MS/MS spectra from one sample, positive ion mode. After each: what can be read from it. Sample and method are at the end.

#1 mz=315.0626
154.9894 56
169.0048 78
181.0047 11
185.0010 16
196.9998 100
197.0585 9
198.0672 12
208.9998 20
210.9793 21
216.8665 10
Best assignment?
Tentatively CC(O)CC(O)Cc1cc2c(Cl)c(O)cc(O)c2c(=O)o1 or a related isomer (C14H15ClO6, [M+H]+). Eluted at 3.4 min.
Peak assignments: m/z 154.9894 C7H4ClO2+; m/z 169.0048 C8H6ClO2+; m/z 181.0047 C9H6ClO2+; m/z 196.9998 C9H6ClO3+; m/z 198.0672 C13H10O2+•; m/z 208.9998 C10H6ClO3+; m/z 210.9793 C9H4ClO4+
Possible structures for C14H15ClO6 [M+H]+ (probability): CC(O)CC(O)Cc1cc2c(Cl)c(O)cc(O)c2c(=O)o1 (0.22); CC(O)CC(O)Cc1cc2cc(O)c(Cl)c(O)c2c(=O)o1 (in silico) (0.04); something else (0.74)

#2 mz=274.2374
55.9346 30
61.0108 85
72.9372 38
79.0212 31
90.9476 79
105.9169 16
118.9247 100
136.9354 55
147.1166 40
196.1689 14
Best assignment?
No confident match or formula. Eluted at 1.5 min.

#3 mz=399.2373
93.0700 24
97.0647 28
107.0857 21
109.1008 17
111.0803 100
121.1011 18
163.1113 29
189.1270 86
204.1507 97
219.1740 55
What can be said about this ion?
Likely formula C21H34O7 ([M+H]+, ion C21H35O7+). Class: Prenol lipids. A better scan would help confirm this. Eluted at 3.2 min.
Peak assignments: m/z 93.0700 C7H9+; m/z 97.0647 C6H9O+; m/z 107.0857 C8H11+; m/z 109.1008 C8H13+; m/z 111.0803 C7H11O+; m/z 121.1011 C9H13+; m/z 163.1113 C11H15O+; m/z 189.1270 C13H17O+; m/z 204.1507 C14H20O+•; m/z 219.1740 C15H23O+
Possible structures for C21H34O7 [M+H]+ (probability): CC1=C2CC(C(C)(C)OC3OC(CO)C(O)C(O)C3O)CCC2(C)CCC1=O (0.23); something else (0.77)

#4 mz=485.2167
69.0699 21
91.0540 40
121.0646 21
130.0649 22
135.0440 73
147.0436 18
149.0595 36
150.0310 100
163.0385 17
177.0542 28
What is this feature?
Likely formula C27H32O8 ([M+H]+, ion C27H33O8+). Eluted at 5.8 min.
Peak assignments: m/z 69.0699 C5H9+; m/z 91.0540 C7H7+; m/z 121.0646 C8H9O+; m/z 135.0440 C8H7O2+; m/z 147.0436 C9H7O2+; m/z 149.0595 C9H9O2+; m/z 150.0310 C8H6O3+•; m/z 163.0385 C9H7O3+; m/z 177.0542 C10H9O3+

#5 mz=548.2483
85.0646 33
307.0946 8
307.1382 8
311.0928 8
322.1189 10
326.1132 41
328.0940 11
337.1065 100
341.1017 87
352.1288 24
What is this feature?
The ion is C28H38NO10+. Eluted at 5.7 min.

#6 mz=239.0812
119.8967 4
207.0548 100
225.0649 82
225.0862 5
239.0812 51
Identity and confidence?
Likely methyl phenazine-1-carboxylate, COC(=O)c1cccc2nc3ccccc3nc12 (C14H10N2O2, [M+H]+). Class: Diazanaphthalenes. Eluted at 5.1 min.
Peak assignments: m/z 207.0548 C13H7N2O+ (loss of CH4O); m/z 225.0649 C13H9N2O2+ (loss of CH2); m/z 239.0812 precursor
Possible structures for C14H10N2O2 [M+H]+ (probability): methyl phenazine-1-carboxylate, COC(=O)c1cccc2nc3ccccc3nc12 (0.77); something else (0.23)

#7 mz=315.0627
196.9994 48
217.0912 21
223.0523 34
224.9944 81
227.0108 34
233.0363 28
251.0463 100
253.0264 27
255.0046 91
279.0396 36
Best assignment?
Tentatively CC(O)CC(O)Cc1cc2c(Cl)c(O)cc(O)c2c(=O)o1 or a related isomer (C14H15ClO6, [M+H]+). Class: Isocoumarins and derivatives. Eluted at 3.4 min.
Peak assignments: m/z 196.9994 C9H6ClO3+; m/z 223.0523 C12H12ClO2+ (loss of C2H4O4); m/z 224.9944 C10H6ClO4+ (loss of C4H10O2); m/z 227.0108 C10H8ClO4+ (loss of C4H8O2); m/z 233.0363 C13H10ClO2+ (loss of CH6O4); m/z 251.0463 C13H12ClO3+ (loss of CH2O2 + H2O); m/z 253.0264 C12H10ClO4+ (loss of C2H6O2); m/z 255.0046 C11H8ClO5+ (loss of C3H8O)
Possible structures for C14H15ClO6 [M+H]+ (probability): CC(O)CC(O)Cc1cc2c(Cl)c(O)cc(O)c2c(=O)o1 (0.34); CC(O)CC(O)Cc1cc2cc(O)c(Cl)c(O)c2c(=O)o1 (in silico) (0.06); something else (0.60)

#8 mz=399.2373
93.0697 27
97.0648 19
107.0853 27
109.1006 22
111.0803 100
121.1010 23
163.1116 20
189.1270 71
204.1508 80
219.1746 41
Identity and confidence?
Tentatively CC1=C2CC(C(C)(C)OC3OC(CO)C(O)C(O)C3O)CCC2(C)CCC1=O or a related isomer (C21H34O7, [M+H]+). Class: Prenol lipids. Eluted at 3.2 min.
Peak assignments: m/z 93.0697 C7H9+; m/z 97.0648 C6H9O+; m/z 107.0853 C8H11+; m/z 109.1006 C8H13+; m/z 111.0803 C7H11O+; m/z 121.1010 C9H13+; m/z 163.1116 C11H15O+; m/z 189.1270 C13H17O+; m/z 204.1508 C14H20O+•; m/z 219.1746 C15H23O+
Possible structures for C21H34O7 [M+H]+ (probability): CC1=C2CC(C(C)(C)OC3OC(CO)C(O)C(O)C3O)CCC2(C)CCC1=O (0.26); something else (0.74)

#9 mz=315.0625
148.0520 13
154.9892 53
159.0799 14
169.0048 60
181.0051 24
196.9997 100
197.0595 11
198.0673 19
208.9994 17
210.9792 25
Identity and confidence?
Tentatively CC(O)CC(O)Cc1cc2c(Cl)c(O)cc(O)c2c(=O)o1 or a related isomer (C14H15ClO6, [M+H]+). Eluted at 3.3 min.
Peak assignments: m/z 148.0520 C9H8O2+•; m/z 154.9892 C7H4ClO2+; m/z 159.0799 C11H11O+; m/z 169.0048 C8H6ClO2+; m/z 181.0051 C9H6ClO2+; m/z 196.9997 C9H6ClO3+; m/z 197.0595 C13H9O2+; m/z 198.0673 C13H10O2+•; m/z 208.9994 C10H6ClO3+; m/z 210.9792 C9H4ClO4+
Possible structures for C14H15ClO6 [M+H]+ (probability): CC(O)CC(O)Cc1cc2c(Cl)c(O)cc(O)c2c(=O)o1 (0.22); CC(O)CC(O)Cc1cc2cc(O)c(Cl)c(O)c2c(=O)o1 (in silico) (0.04); something else (0.74)

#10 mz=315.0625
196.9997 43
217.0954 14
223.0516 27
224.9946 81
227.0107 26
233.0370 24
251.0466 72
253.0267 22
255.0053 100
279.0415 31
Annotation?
Tentatively CC(O)CC(O)Cc1cc2c(Cl)c(O)cc(O)c2c(=O)o1 or a related isomer (C14H15ClO6, [M+H]+). Class: Isocoumarins and derivatives. Eluted at 3.4 min.
Peak assignments: m/z 196.9997 C9H6ClO3+; m/z 223.0516 C12H12ClO2+ (loss of C2H4O4); m/z 224.9946 C10H6ClO4+ (loss of C4H10O2); m/z 227.0107 C10H8ClO4+ (loss of C4H8O2); m/z 233.0370 C13H10ClO2+ (loss of CH6O4); m/z 251.0466 C13H12ClO3+ (loss of CH2O2 + H2O); m/z 253.0267 C12H10ClO4+ (loss of C2H6O2); m/z 255.0053 C11H8ClO5+ (loss of C3H8O); m/z 279.0415 C14H12ClO4+ (loss of 2 H2O)
Possible structures for C14H15ClO6 [M+H]+ (probability): CC(O)CC(O)Cc1cc2c(Cl)c(O)cc(O)c2c(=O)o1 (0.34); CC(O)CC(O)Cc1cc2cc(O)c(Cl)c(O)c2c(=O)o1 (in silico) (0.06); something else (0.60)

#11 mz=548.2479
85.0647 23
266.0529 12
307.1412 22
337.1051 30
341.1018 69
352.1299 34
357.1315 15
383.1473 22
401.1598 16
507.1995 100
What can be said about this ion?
The ion is C28H38NO10+. Eluted at 5.7 min.

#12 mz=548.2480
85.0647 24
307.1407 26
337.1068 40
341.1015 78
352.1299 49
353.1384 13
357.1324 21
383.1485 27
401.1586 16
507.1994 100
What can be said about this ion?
The ion is C28H38NO10+. Class: Tannins. Eluted at 5.7 min.
Peak assignments: m/z 85.0647 C5H9O+; m/z 307.1407 C16H21NO5+•; m/z 341.1015 C19H17O6+; m/z 352.1299 C21H20O5+•; m/z 353.1384 C21H21O5+; m/z 357.1324 C20H21O6+; m/z 383.1485 C22H23O6+; m/z 401.1586 C22H25O7+

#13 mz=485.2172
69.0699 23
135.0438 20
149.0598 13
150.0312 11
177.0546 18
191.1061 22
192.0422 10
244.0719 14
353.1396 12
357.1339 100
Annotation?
Likely formula C28H28N4O4 ([M+H]+, ion C28H29N4O4+). Class: Indoles and derivatives. A better scan would help confirm this. Eluted at 5.8 min.
Peak assignments: m/z 69.0699 C5H9+; m/z 135.0438 C8H7O2+; m/z 149.0598 C9H9O2+; m/z 150.0312 C8H6O3+•; m/z 177.0546 C10H9O3+; m/z 191.1061 C12H15O2+; m/z 244.0719 C12H10N3O3+; m/z 353.1396 C22H17N4O+; m/z 357.1339 C21H17N4O2+
Possible structures for C28H28N4O4 [M+H]+ (probability): 5-N-Acetyl-15b-hydroxyardeemin, C=CC(C)(C)C12CC3(O)c4nc5ccccc5c(=O)n4C(C)C(=O)N3C1N(C(C)=O)c1ccccc12 (0.44); 5-N-acetyl-16alpha-hydroxyardeemin, C=CC(C)(C)C12c3ccccc3N(C(C)=O)C1N1C(=O)C(C)n3c(nc4ccccc4c3=O)C1C2O (0.13); something else (0.43)

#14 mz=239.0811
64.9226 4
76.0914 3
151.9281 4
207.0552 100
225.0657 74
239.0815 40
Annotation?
Likely methyl phenazine-1-carboxylate, COC(=O)c1cccc2nc3ccccc3nc12 (C14H10N2O2, [M+H]+). Class: Diazanaphthalenes. Eluted at 5.0 min.
Peak assignments: m/z 207.0552 C13H7N2O+ (loss of CH4O); m/z 225.0657 C13H9N2O2+ (loss of CH2); m/z 239.0815 precursor
Possible structures for C14H10N2O2 [M+H]+ (probability): methyl phenazine-1-carboxylate, COC(=O)c1cccc2nc3ccccc3nc12 (0.77); something else (0.23)

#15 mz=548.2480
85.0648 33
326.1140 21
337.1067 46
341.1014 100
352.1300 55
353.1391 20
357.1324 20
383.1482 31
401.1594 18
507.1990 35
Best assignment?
Likely Gomisin D, COc1cc2c(c(OC)c1OC)-c1c3cc4c(c1OCC(C)C(C)(O)C(=O)OC2C(C)(O)C(C)C3)OCO4 or a close isomer (C28H34O10, [M+NH4]+). Eluted at 5.6 min.
Peak assignments: m/z 85.0648 C5H9O+; m/z 326.1140 C19H18O5+•; m/z 341.1014 C19H17O6+; m/z 352.1300 C21H20O5+•; m/z 353.1391 C21H21O5+; m/z 357.1324 C20H21O6+; m/z 383.1482 C22H23O6+; m/z 401.1594 C22H25O7+
Possible structures for C28H34O10 [M+NH4]+ (probability): Gomisin D, COc1cc2c(c(OC)c1OC)-c1c3cc4c(c1OCC(C)C(C)(O)C(=O)OC2C(C)(O)C(C)C3)OCO4 (0.33); something else (0.67)

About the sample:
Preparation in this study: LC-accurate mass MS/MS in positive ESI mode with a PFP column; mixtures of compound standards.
Run type: standard
Material: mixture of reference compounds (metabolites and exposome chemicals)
Method: positive ESI, PFP column
Study: 2022 CASMI Contest - Raw Data
Tags: CASMI Metabolomics
